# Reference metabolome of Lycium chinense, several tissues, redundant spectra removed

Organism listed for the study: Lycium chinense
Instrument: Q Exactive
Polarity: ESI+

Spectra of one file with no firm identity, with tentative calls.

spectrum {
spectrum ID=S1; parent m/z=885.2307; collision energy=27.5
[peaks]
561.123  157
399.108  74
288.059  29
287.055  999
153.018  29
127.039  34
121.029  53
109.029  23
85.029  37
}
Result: Likely formula C38H44O24 ([M+H]+, ion C38H45O24+). Confidence 0.80.
Assigned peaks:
m/z 399.108 C21H19O8+
m/z 287.055 C15H11O6+
m/z 121.029 C7H5O2+

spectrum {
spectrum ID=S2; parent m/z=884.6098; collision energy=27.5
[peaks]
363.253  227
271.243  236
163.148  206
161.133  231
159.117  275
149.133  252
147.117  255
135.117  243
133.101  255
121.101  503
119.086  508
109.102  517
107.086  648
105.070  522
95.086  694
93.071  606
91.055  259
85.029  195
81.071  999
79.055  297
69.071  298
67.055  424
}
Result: Best ion formula, uncertain: C48H86NO13+. Confidence 0.67.
Assigned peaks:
m/z 363.253 C22H35O4+
m/z 271.243 C20H31+
m/z 163.148 C12H19+
m/z 161.133 C12H17+
m/z 159.117 C12H15+
m/z 149.133 C11H17+
m/z 147.117 C11H15+
m/z 135.117 C10H15+
m/z 133.101 C10H13+
m/z 121.101 C9H13+
m/z 119.086 C9H11+
m/z 109.102 C8H13+
m/z 107.086 C8H11+
m/z 105.070 C8H9+
m/z 95.086 C7H11+
m/z 93.071 C7H9+
m/z 91.055 C7H7+
m/z 85.029 C4H5O2+
m/z 81.071 C6H9+
m/z 79.055 C6H7+
m/z 69.071 C5H9+
m/z 67.055 C5H7+

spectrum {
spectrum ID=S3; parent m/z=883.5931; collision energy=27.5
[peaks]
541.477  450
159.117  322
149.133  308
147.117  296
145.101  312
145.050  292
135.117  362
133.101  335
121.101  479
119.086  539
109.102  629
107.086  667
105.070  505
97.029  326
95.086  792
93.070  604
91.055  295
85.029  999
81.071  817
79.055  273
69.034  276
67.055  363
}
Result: Small ions: 159.117 C12H15+, 149.133 C11H17+, 147.117 C11H15+, 145.101 C11H13+, 135.117 C10H15+, 133.101 C10H13+, 121.101 C9H13+, 119.086 C9H11+, 109.102 C8H13+, 107.086 C8H11+, 105.070 C8H9+, 97.029 C5H5O2+, 95.086 C7H11+, 93.070 C7H9+, 91.055 C7H7+, 85.029 C4H5O2+, 81.071 C6H9+, 79.055 C6H7+. Possible markers: 91.055 (benzyl or tropylium).

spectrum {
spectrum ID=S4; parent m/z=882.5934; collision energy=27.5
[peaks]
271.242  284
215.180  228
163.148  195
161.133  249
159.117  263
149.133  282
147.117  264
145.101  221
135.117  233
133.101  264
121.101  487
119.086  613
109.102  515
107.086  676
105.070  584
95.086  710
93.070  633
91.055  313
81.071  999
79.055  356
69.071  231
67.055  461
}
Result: Small ions: 163.148 C12H19+, 161.133 C12H17+, 159.117 C12H15+, 149.133 C11H17+, 147.117 C11H15+, 145.101 C11H13+, 135.117 C10H15+, 133.101 C10H13+, 121.101 C9H13+, 119.086 C9H11+, 109.102 C8H13+, 107.086 C8H11+, 105.070 C8H9+, 95.086 C7H11+, 93.070 C7H9+, 91.055 C7H7+, 81.071 C6H9+, 79.055 C6H7+. Possible markers: 91.055 (benzyl or tropylium). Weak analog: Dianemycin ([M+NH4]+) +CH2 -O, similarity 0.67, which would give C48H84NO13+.

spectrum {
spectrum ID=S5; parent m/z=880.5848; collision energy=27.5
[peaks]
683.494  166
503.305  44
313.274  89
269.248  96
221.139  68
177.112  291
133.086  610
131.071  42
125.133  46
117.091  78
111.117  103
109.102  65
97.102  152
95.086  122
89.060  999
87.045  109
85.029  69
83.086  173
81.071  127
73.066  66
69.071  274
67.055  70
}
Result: Small ions: 133.086 C6H13O3+, 117.091 C6H13O2+, 111.117 C8H15+, 109.102 C8H13+, 97.102 C7H13+, 95.086 C7H11+, 89.060 C4H9O2+, 87.045 C4H7O2+, 85.029 C4H5O2+, 83.086 C6H11+, 81.071 C6H9+. Possible markers: 133.086 (polyethylene glycol unit), 89.060 (polyethylene glycol unit).

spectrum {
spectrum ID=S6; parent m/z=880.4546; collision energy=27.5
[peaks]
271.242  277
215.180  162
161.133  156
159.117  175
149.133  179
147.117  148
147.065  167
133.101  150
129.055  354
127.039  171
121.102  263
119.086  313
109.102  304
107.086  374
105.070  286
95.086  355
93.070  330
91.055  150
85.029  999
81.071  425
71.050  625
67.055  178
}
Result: Likely MalonylHexsose + Hexsose-deoxyHexose + C20H32, C=CC(C)(CCC=C(C)CCC=C(C)CCC=C(C)COC1OC(COC(=O)CC(=O)O)C(O)C(O)C1O)OC1OC(CO)C(OC2OC(C)C(O)C(O)C2O)C(O)C1O or a close isomer (C41H66O19, [M+NH4]+). Likely class: Prenol lipids. Confidence 0.71.
Assigned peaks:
m/z 271.242 C20H31+
m/z 215.180 C16H23+
m/z 161.133 C12H17+
m/z 159.117 C12H15+
m/z 149.133 C11H17+
m/z 147.117 C11H15+
m/z 147.065 C6H11O4+
m/z 133.101 C10H13+
m/z 129.055 C6H9O3+
m/z 127.039 C6H7O3+
m/z 121.102 C9H13+
m/z 119.086 C9H11+
m/z 109.102 C8H13+
m/z 107.086 C8H11+
m/z 105.070 C8H9+
m/z 95.086 C7H11+
m/z 93.070 C7H9+
m/z 91.055 C7H7+
m/z 85.029 C4H5O2+
m/z 81.071 C6H9+
m/z 71.050 C4H7O+
m/z 67.055 C5H7+

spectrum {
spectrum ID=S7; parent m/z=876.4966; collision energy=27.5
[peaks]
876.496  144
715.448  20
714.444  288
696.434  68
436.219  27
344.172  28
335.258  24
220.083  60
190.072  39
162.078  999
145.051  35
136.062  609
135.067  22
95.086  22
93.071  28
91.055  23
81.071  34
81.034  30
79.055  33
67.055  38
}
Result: Neutral losses: C6H10O5 to 714.444. Small ions: 162.078 C7H8N5+, 136.062 C5H6N5+. Possible markers: 136.062 (protonated adenine).

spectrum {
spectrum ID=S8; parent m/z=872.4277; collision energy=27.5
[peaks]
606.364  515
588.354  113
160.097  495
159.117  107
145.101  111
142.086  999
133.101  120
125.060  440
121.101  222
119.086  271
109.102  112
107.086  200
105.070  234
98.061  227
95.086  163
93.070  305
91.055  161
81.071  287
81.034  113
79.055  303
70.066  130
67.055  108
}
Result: Small ions: 160.097 C7H14NO3+, 159.117 C12H15+, 145.101 C11H13+, 142.086 C7H12NO2+, 133.101 C10H13+, 125.060 C7H9O2+, 121.101 C9H13+, 119.086 C9H11+, 109.102 C8H13+, 107.086 C8H11+, 105.070 C8H9+, 98.061 C5H8NO+, 95.086 C7H11+, 93.070 C7H9+, 91.055 C7H7+, 81.071 C6H9+, 81.034 C5H5O+, 79.055 C6H7+. Possible markers: 91.055 (benzyl or tropylium).

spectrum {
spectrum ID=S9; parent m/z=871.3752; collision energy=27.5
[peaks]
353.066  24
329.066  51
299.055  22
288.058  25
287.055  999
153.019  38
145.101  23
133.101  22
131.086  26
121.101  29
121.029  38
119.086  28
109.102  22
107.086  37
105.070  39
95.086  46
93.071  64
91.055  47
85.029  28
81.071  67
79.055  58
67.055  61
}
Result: Best ion formula, uncertain: C45H59O17+. Confidence 0.59.
Assigned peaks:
m/z 329.066 C17H13O7+
m/z 287.055 C15H11O6+
m/z 95.086 C7H11+
m/z 93.071 C7H9+
m/z 91.055 C7H7+
m/z 81.071 C6H9+
m/z 79.055 C6H7+
m/z 67.055 C5H7+

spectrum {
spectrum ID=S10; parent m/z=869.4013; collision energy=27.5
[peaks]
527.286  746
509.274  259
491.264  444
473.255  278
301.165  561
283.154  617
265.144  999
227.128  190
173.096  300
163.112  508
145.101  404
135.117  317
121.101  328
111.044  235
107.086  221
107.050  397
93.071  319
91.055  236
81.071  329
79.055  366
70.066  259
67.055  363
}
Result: Small ions: 163.112 C11H15O+, 145.101 C11H13+, 135.117 C10H15+, 121.101 C9H13+, 111.044 C6H7O2+, 107.086 C8H11+, 107.050 C7H7O+, 93.071 C7H9+, 91.055 C7H7+, 81.071 C6H9+, 79.055 C6H7+. Possible markers: 91.055 (benzyl or tropylium).

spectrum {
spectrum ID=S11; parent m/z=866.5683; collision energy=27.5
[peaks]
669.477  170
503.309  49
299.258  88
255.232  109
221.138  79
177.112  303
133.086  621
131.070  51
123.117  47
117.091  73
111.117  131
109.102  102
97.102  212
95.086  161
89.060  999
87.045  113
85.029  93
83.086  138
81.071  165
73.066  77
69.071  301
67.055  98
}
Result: Small ions: 133.086 C6H13O3+, 131.070 C6H11O3+, 117.091 C6H13O2+, 111.117 C8H15+, 109.102 C8H13+, 97.102 C7H13+, 95.086 C7H11+, 89.060 C4H9O2+, 87.045 C4H7O2+, 85.029 C4H5O2+, 83.086 C6H11+, 81.071 C6H9+. Possible markers: 133.086 (polyethylene glycol unit), 89.060 (polyethylene glycol unit).

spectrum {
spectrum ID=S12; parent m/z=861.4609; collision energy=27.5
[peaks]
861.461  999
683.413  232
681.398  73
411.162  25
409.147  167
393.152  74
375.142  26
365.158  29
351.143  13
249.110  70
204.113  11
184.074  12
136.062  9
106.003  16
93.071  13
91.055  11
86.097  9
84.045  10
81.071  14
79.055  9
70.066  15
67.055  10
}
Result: Best ion formula, uncertain: C44H70NaO15+. Confidence 0.82.
Assigned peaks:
m/z 861.461 precursor
m/z 683.413 C38H60NaO9+ (C6H10O6 lost)
m/z 681.398 C38H58NaO9+ (C6H12O6 lost)
m/z 409.147 C18H26NaO9+
m/z 393.152 C18H26NaO8+
m/z 375.142 C18H24NaO7+
m/z 365.158 C17H26NaO7+
m/z 351.143 C16H24NaO7+
m/z 249.110 C12H18NaO4+
m/z 93.071 C7H9+
m/z 91.055 C7H7+
m/z 81.071 C6H9+
m/z 67.055 C5H7+

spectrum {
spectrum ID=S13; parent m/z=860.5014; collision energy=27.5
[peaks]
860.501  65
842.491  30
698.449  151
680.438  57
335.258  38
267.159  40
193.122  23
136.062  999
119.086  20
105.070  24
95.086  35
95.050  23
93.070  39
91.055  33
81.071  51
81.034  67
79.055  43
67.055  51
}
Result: Neutral losses: C6H10O5 to 698.449. Small ions: 136.062 C5H6N5+, 81.071 C6H9+, 81.034 C5H5O+. Possible markers: 136.062 (protonated adenine).

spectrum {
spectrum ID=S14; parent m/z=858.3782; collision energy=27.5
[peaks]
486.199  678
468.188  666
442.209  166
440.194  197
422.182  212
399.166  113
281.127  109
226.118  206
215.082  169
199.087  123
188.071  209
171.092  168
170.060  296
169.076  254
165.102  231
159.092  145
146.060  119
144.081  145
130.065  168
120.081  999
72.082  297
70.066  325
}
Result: Best ion formula, uncertain: C42H52N9O11+. Confidence 0.61.
Assigned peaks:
m/z 399.166 C19H27O9+
m/z 281.127 C13H13N8+
m/z 226.118 C10H16N3O3+
m/z 215.082 C12H11N2O2+
m/z 199.087 C12H11N2O+
m/z 188.071 C11H10NO2+
m/z 171.092 C11H11N2+
m/z 170.060 C11H8NO+
m/z 169.076 C11H9N2+
m/z 165.102 C9H13N2O+
m/z 159.092 C10H11N2+
m/z 146.060 C9H8NO+
m/z 144.081 C10H10N+
m/z 130.065 C9H8N+
m/z 120.081 C8H10N+
m/z 72.082 C4H10N+
m/z 70.066 C4H8N+

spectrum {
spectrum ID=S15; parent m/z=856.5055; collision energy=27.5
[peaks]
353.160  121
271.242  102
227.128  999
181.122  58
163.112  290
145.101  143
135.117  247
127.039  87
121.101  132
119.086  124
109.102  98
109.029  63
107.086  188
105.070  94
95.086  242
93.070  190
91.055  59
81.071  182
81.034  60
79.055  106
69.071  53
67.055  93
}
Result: Likely formula C44H70O15 ([M+NH4]+, ion C44H74NO15+). Confidence 0.87.
Assigned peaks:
m/z 353.160 C18H25O7+
m/z 271.242 C20H31+
m/z 227.128 C12H19O4+
m/z 181.122 C11H17O2+
m/z 163.112 C11H15O+
m/z 145.101 C11H13+
m/z 135.117 C10H15+
m/z 127.039 C6H7O3+
m/z 121.101 C9H13+
m/z 119.086 C9H11+
m/z 109.102 C8H13+
m/z 109.029 C6H5O2+
m/z 107.086 C8H11+
m/z 105.070 C8H9+
m/z 95.086 C7H11+
m/z 93.070 C7H9+
m/z 91.055 C7H7+
m/z 81.071 C6H9+
m/z 81.034 C5H5O+
m/z 79.055 C6H7+
m/z 69.071 C5H9+
m/z 67.055 C5H7+
